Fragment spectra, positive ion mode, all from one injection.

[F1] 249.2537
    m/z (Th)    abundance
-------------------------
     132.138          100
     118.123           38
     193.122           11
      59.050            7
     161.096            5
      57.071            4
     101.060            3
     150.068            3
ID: Low-mass fragments fit 132.138 C7H18NO+, 118.123 C6H16NO+. No formula scored well. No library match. RT = 1844 s Energy setting: 30.

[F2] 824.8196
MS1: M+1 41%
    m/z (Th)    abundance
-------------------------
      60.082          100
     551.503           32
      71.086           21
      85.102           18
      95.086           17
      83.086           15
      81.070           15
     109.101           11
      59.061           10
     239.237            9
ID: Low-mass fragments fit 109.101 C8H13+, 95.086 C7H11+, 85.102 C6H13+, 83.086 C6H11+, 81.070 C6H9+, 71.086 C5H11+, 59.061 C2H7N2+. No formula scored well. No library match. RT = 1860 s Energy setting: 30.

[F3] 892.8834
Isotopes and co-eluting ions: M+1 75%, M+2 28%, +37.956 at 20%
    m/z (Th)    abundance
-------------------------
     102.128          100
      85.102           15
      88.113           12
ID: Low-mass fragments fit 102.128 C6H16N+, 88.113 C5H14N+, 85.102 C6H13+. No formula scored well. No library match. RT = 1846 s Energy setting: 30.

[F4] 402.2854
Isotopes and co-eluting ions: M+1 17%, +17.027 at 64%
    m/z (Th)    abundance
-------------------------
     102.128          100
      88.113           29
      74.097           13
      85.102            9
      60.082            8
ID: Best ion formula, uncertain: C21H40NO6+. RT = 1855 s Energy setting: 30.
Peaks: 102.128 C6H16N+; 88.113 C5H14N+; 85.102 C6H13+; 74.097 C4H12N+; 60.082 C3H10N+

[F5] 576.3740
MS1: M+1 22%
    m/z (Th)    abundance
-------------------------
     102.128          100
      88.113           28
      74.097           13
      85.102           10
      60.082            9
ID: Low-mass fragments fit 102.128 C6H16N+, 88.113 C5H14N+, 85.102 C6H13+, 74.097 C4H12N+. Tentative formulas, best first: C29H54NO10+, score 0.80. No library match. RT = 1921 s Energy setting: 30.

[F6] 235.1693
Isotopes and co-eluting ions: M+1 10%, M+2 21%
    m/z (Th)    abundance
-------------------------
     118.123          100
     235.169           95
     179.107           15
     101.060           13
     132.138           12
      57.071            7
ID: Likely formula C15H22O2 ([M+H]+, ion C15H23O2+). RT = 1853 s Energy setting: 30.

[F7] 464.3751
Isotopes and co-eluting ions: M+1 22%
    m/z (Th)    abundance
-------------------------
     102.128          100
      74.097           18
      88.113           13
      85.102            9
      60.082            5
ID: Low-mass fragments fit 102.128 C6H16N+, 88.113 C5H14N+, 85.102 C6H13+, 74.097 C4H12N+. Tentative formulas, best first: C28H50NO4+, score 0.37. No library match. RT = 1879 s Energy setting: 30.

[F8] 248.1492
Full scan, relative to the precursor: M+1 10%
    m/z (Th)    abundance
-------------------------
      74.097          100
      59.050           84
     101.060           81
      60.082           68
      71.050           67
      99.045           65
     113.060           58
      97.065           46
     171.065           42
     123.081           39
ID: Best ion formula, uncertain: C11H22NO5+. RT = 1921 s Energy setting: 30.
Peaks: 171.065 C8H11O4+; 123.081 C8H11O+; 113.060 C6H9O2+; 101.060 C5H9O2+; 99.045 C5H7O2+; 97.065 C6H9O+; 71.050 C4H7O+; 59.050 C3H7O+

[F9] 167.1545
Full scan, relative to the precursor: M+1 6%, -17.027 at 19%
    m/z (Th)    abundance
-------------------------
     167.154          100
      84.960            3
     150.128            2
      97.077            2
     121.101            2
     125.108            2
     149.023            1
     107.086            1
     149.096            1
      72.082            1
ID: Best ion formula, uncertain: C10H19N2+. RT = 1923 s Energy setting: 30.
Peaks: 167.154 precursor; 150.128 C10H16N+; 125.108 C7H13N2+; 121.101 C9H13+; 107.086 C8H11+; 97.077 C5H9N2+; 72.082 C4H10N+

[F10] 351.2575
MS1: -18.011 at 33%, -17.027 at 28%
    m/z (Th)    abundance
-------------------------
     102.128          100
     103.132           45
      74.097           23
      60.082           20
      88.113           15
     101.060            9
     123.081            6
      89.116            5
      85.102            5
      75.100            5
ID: Best ion formula, uncertain: C17H36NO6+. What was isolated is the M+1 isotope of that ion. RT = 1925 s Energy setting: 30.

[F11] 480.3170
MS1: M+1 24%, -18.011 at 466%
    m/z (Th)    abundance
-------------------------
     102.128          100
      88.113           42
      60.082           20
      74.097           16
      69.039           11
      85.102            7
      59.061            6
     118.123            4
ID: Low-mass fragments fit 102.128 C6H16N+, 88.113 C5H14N+, 85.102 C6H13+, 74.097 C4H12N+. Tentative formulas, best first: C23H46NO9+, score 0.73. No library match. RT = 1889 s Energy setting: 30.

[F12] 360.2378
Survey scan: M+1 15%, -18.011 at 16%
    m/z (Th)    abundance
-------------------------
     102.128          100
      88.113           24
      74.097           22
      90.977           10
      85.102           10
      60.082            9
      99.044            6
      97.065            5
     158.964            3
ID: Best ion formula, uncertain: C18H34NO6+. The call may need more than this one scan. RT = 1838 s Energy setting: 30.
Candidates for C18H33NO6 [M+H]+, with the chance of each: 21% COC(=O)CCC(=O)OC1CC(C)(C)N(OCC(C)(C)O)C(C)(C)C1; 7% CC(C)(O)CON1C(C)(C)CC(OC(=O)CCCC(=O)O)CC1(C)C; 72% none of these
Peaks: 102.128 C6H16N+; 99.044 C5H7O2+; 97.065 C6H9O+; 88.113 C5H14N+; 85.102 C6H13+; 74.097 C4H12N+; 60.082 C3H10N+

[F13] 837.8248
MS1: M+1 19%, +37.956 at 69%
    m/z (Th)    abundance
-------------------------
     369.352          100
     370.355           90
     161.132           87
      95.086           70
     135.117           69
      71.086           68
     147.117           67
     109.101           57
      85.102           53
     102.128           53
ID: Best ion formula, uncertain: C57H106NO2+. What was isolated is the M+1 isotope of that ion. RT = 1874 s Energy setting: 30.

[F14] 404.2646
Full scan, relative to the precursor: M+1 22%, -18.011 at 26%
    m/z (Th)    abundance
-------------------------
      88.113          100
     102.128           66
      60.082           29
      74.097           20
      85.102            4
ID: Low-mass fragments fit 102.128 C6H16N+, 88.113 C5H14N+, 74.097 C4H12N+. Tentative formulas, best first: C20H38NO7+, score 0.87. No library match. RT = 1918 s Energy setting: 30.

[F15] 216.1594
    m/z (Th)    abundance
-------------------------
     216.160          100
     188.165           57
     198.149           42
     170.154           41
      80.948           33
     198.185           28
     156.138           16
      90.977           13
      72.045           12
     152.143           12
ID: Likely formula C11H21NO3 ([M+H]+, ion C11H22NO3+). The spectrum may be mixed. RT = 1846 s Energy setting: 30.
Peaks: 216.160 precursor; 198.149 C11H20NO2+; 188.165 C10H22NO2+; 170.154 C10H20NO+; 156.138 C9H18NO+; 152.143 C10H18N+; 72.045 C3H6NO+

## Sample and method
Sample origin: Homo sapiens
Acquired on: Thermo Q Exactive Orbitrap
Material: pancreatic cancer cells
Extract: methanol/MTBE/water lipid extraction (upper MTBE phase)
Strain: MiaPaCa-2
This injection: chromatography: Reversed phase; Cadenza CD-C18 HPLC column (3.0 μm) 2.0 mm i.d. x 150 mm length (Imtakt, CD025)
Title: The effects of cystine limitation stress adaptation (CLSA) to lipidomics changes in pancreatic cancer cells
